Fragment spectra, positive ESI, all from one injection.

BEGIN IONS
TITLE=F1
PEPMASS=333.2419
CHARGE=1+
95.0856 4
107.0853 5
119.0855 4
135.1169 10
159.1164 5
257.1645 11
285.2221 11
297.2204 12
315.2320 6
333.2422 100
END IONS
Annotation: [M+H]+ of C21H32O3; a weak lead is Alfaxalone, CC(=O)C1CCC2C3CCC4CC(O)CCC4(C)C3C(=O)CC12C or something close to it. Likely class: Steroids and steroid derivatives. Retention time: 232 s.
Annotated peaks: m/z 95.0856 C7H11+; m/z 107.0853 C8H11+; m/z 119.0855 C9H11+; m/z 135.1169 C10H15+; m/z 159.1164 C12H15+; m/z 285.2221 C20H29O+ (CH4O2 lost); m/z 297.2204 C21H29O+ (2 H2O lost); m/z 315.2320 C21H31O2+ (H2O lost); m/z 333.2422 C21H33O3+ (precursor)
Ranked candidates for C21H32O3 [M+H]+: Alfaxalone, CC(=O)C1CCC2C3CCC4CC(O)CCC4(C)C3C(=O)CC12C: 44%; CC(=O)C1CCC2C3CCC4CC(O)CCC4(C)C3C3OC3C12C: 6%; something else: 50%

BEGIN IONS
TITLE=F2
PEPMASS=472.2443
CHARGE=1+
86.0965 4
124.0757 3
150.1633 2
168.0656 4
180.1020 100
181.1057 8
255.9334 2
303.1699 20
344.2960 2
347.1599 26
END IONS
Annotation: Tentative formulas, best first: C25H34N3O6+ (88% of fragment height). If right, neutral C25H33N3O6, [M+H]+. If C25H34N3O6+: peaks explained: 347.1599 C18H23N2O5+, 303.1699 C17H23N2O3+, 180.1020 C10H14NO2+, 168.0656 C8H10NO3+. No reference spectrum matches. Retention time: 226 s.

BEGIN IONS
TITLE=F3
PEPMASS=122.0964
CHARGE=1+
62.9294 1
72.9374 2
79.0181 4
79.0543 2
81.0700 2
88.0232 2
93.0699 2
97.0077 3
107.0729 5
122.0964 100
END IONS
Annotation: Ion formula C8H12N+; adduct and structure open. Retention time: 224 s.

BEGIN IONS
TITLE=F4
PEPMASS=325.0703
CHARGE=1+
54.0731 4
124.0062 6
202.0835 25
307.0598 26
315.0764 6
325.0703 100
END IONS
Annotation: Ion formula probably C18H13O6+. Retention time: 216 s.

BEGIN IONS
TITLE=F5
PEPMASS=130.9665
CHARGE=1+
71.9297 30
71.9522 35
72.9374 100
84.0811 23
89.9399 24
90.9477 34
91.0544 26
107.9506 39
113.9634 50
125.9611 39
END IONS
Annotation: Likely inorganic or metal-containing ion. Retention time: 227 s.

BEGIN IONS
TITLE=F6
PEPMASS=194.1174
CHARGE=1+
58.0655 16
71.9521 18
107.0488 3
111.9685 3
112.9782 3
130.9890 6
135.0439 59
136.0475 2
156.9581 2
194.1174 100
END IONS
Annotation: Likely formula C11H16NO2 ([M]+, ion C11H16NO2+). Retention time: 220 s.
Annotated peaks: m/z 58.0655 C3H8N+; m/z 107.0488 C7H7O+ (C4H9NO lost); m/z 135.0439 C8H7O2+ (C3H9N lost); m/z 194.1174 C11H16NO2+ (precursor)
Ranked candidates for C11H16NO2 [M]+: (4-carboxyphenyl)methyl-trimethylazanium, C[N+](C)(C)Cc1ccc(C(=O)O)cc1: 48%; (3-carboxyphenyl)methyl-trimethylazanium, C[N+](C)(C)Cc1cccc(C(=O)O)c1: 3%; something else: 49%

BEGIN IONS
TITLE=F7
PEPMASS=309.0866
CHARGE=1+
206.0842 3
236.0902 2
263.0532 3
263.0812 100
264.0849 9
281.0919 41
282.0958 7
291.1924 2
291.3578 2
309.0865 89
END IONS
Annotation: Likely Flazin, O=C(O)c1cc2c([nH]c3ccccc32)c(-c2ccc(CO)o2)n1 (C17H12N2O4, [M+H]+). Retention time: 227 s.
Annotated peaks: m/z 263.0812 C16H11N2O2+ (CH2O2 lost); m/z 281.0919 C16H13N2O3+ (CO lost); m/z 309.0865 C17H13N2O4+ (precursor)
Ranked candidates for C17H12N2O4 [M+H]+: Flazin, O=C(O)c1cc2c([nH]c3ccccc32)c(-c2ccc(CO)o2)n1: 75%; something else: 25%

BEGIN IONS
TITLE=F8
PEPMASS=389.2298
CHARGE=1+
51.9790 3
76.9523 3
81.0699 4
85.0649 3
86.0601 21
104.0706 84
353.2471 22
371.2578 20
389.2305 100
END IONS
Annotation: Ion formula probably C21H34NaO5+. This scan alone may not settle the call. Some main peaks are unassigned, so the spectrum may be mixed. Retention time: 219 s.

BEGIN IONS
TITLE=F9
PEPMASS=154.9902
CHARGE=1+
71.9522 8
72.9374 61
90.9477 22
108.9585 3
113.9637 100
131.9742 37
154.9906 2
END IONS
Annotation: Likely inorganic or metal-containing ion. Retention time: 230 s.

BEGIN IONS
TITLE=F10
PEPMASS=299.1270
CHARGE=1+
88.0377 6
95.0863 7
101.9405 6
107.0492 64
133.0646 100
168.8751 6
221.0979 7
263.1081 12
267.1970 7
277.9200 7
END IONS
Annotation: [M+H]+ of C18H18O4; a weak lead is Enterolactone, O=C1OCC(Cc2cccc(O)c2)C1Cc1cccc(O)c1 or something close to it. This scan alone may not settle the call. Retention time: 216 s.
Annotated peaks: m/z 95.0863 C7H11+; m/z 107.0492 C7H7O+; m/z 133.0646 C9H9O+
Ranked candidates for C18H18O4 [M+H]+: Enterolactone, O=C1OCC(Cc2cccc(O)c2)C1Cc1cccc(O)c1: 24%; 4,4-bis[(3-hydroxyphenyl)methyl]oxolan-2-one, O=C1CC(Cc2cccc(O)c2)(Cc2cccc(O)c2)CO1: 3%; something else: 73%

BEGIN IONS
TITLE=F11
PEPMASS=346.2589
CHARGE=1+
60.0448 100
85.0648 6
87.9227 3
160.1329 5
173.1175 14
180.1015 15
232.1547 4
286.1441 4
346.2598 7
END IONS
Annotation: Ion formula probably C18H36NO5+. This scan alone may not settle the call. Retention time: 228 s.
Annotated peaks: m/z 60.0448 C2H6NO+; m/z 85.0648 C5H9O+; m/z 160.1329 C8H18NO2+; m/z 173.1175 C9H17O3+; m/z 180.1015 C10H14NO2+; m/z 232.1547 C11H22NO4+; m/z 346.2598 C18H36NO5+ (precursor)

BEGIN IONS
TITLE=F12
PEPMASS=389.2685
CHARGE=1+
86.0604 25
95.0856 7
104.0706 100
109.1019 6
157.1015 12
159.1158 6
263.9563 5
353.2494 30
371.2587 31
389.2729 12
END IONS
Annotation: Ion formula C24H37O4+; adduct and structure open. This scan alone may not settle the call. Retention time: 219 s.

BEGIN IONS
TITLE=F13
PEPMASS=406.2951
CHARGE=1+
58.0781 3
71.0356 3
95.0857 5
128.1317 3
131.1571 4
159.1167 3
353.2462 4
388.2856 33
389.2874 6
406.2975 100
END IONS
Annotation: Likely formula C24H39NO4 ([M+H]+, ion C24H40NO4+). Retention time: 223 s.
Annotated peaks: m/z 95.0857 C7H11+; m/z 159.1167 C12H15+; m/z 388.2856 C24H38NO3+ (H2O lost); m/z 406.2975 C24H40NO4+ (precursor)
Ranked candidates for C24H39NO4 [M+H]+: CC(CCC(=O)O)C1CCC2C3NC(=O)CC4CC(O)CCC4(C)C3CCC12C: 14%; CC(CCC(=O)O)C1CCC2C3C(=NO)CC4CC(O)CCC4(C)C3CCC12C: 10%; CC(CCC(=O)O)C1CCC2C3CCC4CC(O)CCC4(C)C3CC(=O)NC12C: 4%; something else: 72%

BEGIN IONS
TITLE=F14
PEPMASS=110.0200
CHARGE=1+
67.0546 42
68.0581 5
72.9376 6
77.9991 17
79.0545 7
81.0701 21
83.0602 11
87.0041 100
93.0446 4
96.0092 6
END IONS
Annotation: Reads as magnesium adduct ion (MgC2H4N3O+). This scan alone may not settle the call. Retention time: 215 s.

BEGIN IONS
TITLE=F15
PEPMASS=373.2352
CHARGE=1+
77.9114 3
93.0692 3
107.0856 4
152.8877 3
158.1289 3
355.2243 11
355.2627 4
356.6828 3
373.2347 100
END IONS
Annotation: Ion formula probably C21H34NaO4+. Retention time: 231 s.
Annotated peaks: m/z 93.0692 C7H9+; m/z 107.0856 C8H11+; m/z 355.2243 C21H32NaO3+ (H2O lost); m/z 373.2347 C21H34NaO4+ (precursor)
Ranked candidates for C21H34O4 [M+Na]+: 5-trans U-46619, CCCCCC(O)C=CC1C2CC(CO2)C1CC=CCCCC(=O)O: 11%; Carboprostacyclin, CCCCCC(O)C=CC1C(O)CC2CC(=CCCCC(=O)O)CC21: 5%; 5-trans U-44069, CCCCCC(O)C=CC1C2COC(C2)C1CC=CCCCC(=O)O: 4%; something else: 80%

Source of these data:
Organism: Rattus
MS platform: Q Exactive
Preparation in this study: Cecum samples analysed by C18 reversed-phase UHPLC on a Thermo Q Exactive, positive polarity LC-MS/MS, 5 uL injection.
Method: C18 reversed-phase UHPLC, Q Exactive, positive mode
Material: cecum
Study: SEED - Rat Cecum
Repository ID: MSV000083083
